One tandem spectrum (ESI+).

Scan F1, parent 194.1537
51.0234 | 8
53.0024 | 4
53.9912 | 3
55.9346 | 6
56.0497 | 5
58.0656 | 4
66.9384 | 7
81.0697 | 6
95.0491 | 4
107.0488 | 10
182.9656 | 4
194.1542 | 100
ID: Likely formula C12H19NO ([M+H]+, ion C12H20NO+). Retention 55 s.
Possible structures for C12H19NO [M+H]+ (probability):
- 3-(4-propan-2-yloxyphenyl)propan-1-amine, CC(C)Oc1ccc(CCCN)cc1 10%
- CCN(C)C(C)Cc1cccc(O)c1 (in silico) 6%
- CCCNC(C)Cc1ccccc1O (in silico) 5%
- not listed 79%

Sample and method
Organism: Homo sapiens
MS platform: Q Exactive
Run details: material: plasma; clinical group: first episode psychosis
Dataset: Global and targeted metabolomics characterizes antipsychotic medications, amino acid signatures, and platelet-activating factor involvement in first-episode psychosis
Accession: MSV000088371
